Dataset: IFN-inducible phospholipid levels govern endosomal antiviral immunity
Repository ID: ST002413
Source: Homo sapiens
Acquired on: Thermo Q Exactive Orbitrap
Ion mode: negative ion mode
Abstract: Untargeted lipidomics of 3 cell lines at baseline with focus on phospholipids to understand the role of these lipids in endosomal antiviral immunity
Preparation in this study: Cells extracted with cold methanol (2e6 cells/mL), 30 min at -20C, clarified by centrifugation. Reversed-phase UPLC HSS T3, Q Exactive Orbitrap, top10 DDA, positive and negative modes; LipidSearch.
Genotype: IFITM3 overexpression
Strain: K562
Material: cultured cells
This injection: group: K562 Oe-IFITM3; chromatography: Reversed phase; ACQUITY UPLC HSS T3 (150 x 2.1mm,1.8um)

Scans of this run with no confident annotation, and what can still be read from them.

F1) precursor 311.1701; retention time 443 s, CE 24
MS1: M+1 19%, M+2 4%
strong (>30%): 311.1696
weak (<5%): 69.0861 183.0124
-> Ion formula probably C17H27O3S-. This scan alone may not settle the call. (p = 0.70).
Peaks:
- 183.0124: C8H7O3S-
- 311.1696: C17H27O3S- precursor

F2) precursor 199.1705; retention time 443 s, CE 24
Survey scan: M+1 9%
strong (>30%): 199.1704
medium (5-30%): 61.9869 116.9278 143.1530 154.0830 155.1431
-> Ion formula probably C12H23O2-.

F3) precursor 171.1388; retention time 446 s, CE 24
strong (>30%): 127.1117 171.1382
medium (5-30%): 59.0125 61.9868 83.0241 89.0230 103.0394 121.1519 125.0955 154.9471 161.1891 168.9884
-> Ion formula C10H19O2-; adduct and structure open. This scan alone may not settle the call. The spectrum may be mixed.

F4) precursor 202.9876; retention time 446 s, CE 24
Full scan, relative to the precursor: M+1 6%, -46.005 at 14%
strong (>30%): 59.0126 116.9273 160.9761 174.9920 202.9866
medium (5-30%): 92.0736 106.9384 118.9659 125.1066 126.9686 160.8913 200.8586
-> Precursor loses CO to 174.9920, C2H2O to 160.9761.

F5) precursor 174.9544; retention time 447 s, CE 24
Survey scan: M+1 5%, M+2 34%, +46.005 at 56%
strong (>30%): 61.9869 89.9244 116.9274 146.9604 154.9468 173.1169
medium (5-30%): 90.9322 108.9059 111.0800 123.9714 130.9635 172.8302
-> Reads as inorganic or metal-containing ion. (p = 0.80)

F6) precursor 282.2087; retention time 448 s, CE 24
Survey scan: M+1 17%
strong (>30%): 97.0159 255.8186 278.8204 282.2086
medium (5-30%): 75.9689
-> Ion formula probably C16H28NO3-. This scan alone may not settle the call.

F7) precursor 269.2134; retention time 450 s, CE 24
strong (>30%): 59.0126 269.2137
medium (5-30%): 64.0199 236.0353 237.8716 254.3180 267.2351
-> Ranked ion formulas (unconfirmed): C16H29O3- 0.30. The spectrum may be mixed.

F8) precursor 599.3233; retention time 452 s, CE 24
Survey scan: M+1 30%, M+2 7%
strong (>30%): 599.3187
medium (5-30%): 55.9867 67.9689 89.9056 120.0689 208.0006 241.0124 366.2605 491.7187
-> Ion formula C27H52O12P-; adduct and structure open. This scan alone may not settle the call.

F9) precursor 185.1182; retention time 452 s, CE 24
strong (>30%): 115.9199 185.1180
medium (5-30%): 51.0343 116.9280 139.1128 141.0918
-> Ion formula probably C10H17O3-. The spectrum may be mixed.

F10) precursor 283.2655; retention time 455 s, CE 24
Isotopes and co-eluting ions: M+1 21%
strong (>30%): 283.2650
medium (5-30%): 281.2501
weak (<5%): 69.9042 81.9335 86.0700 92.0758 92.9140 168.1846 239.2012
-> Ion formula C18H35O2-; adduct and structure open. This scan alone may not settle the call.

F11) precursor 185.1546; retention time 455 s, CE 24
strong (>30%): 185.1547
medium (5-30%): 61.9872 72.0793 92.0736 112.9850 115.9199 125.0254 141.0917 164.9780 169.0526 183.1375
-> Ion formula probably C11H21O2-. The spectrum may be mixed.

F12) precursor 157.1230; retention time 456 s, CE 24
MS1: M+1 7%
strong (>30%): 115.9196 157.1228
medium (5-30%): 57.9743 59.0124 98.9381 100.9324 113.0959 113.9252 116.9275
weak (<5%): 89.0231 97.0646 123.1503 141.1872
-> Ion formula probably C9H17O2-. Some main peaks are unassigned, so the spectrum may be mixed.

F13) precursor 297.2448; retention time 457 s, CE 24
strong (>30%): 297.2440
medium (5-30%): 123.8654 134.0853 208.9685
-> Ion formula probably C18H33O3-. This scan alone may not settle the call. The spectrum may be mixed.

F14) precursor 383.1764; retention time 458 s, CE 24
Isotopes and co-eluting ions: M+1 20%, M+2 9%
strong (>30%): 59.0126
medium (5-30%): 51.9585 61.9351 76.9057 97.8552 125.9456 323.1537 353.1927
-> Precursor loses C2H4O2 to 323.1537. Ranked ion formulas (unconfirmed): C25H23N2O2- 0.22.

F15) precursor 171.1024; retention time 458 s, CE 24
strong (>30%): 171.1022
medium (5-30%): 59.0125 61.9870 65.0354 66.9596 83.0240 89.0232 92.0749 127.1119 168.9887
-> Ion formula probably C9H15O3-. This scan alone may not settle the call. The spectrum may be mixed.

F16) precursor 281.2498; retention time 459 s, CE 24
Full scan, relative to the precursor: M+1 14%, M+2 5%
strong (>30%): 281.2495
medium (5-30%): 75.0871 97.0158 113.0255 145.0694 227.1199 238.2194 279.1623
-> Ion formula probably C18H33O2-. This scan alone may not settle the call.

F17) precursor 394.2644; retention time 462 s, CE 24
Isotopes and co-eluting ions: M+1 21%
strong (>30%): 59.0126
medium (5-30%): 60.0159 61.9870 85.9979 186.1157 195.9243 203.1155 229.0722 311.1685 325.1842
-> Ranked ion formulas (unconfirmed): C19H40NO5S- 0.10.

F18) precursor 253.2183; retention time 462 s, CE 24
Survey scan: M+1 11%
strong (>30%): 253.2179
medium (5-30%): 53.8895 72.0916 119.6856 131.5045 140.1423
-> Ion formula probably C16H29O2-. This scan alone may not settle the call.

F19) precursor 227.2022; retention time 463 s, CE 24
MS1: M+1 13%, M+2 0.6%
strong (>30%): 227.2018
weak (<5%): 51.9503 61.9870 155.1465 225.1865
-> Ion formula probably C14H27O2-.

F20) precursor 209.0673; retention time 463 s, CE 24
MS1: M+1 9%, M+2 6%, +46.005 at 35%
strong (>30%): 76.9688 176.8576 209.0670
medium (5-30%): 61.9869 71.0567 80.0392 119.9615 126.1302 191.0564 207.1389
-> Ion formula probably C7H13O7-. This scan alone may not settle the call. Some main peaks are unassigned, so the spectrum may be mixed.

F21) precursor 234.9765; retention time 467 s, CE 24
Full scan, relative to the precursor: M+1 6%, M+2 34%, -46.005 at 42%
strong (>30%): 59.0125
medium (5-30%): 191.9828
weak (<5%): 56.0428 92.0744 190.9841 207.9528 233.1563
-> Ranked ion formulas (unconfirmed): C6H4ClN2O6- 0.26.

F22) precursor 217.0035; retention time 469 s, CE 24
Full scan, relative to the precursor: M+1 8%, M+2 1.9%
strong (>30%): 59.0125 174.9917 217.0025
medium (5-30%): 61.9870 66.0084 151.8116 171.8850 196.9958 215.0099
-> Precursor loses C2H2O to 174.9917.

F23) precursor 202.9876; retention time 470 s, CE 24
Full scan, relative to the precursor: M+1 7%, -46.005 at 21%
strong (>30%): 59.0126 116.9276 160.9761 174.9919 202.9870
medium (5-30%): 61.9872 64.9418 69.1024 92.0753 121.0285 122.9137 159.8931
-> Precursor loses CO to 174.9919, C2H2O to 160.9761.

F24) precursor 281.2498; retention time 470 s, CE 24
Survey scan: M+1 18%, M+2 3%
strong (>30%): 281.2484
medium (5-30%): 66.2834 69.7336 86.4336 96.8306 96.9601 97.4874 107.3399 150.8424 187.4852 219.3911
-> Ion formula probably C18H33O2-. This scan alone may not settle the call.

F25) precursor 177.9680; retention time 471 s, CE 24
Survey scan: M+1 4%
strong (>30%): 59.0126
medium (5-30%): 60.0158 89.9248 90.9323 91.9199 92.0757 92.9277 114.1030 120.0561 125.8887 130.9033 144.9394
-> Reads as inorganic or metal-containing ion. (p = 0.80)
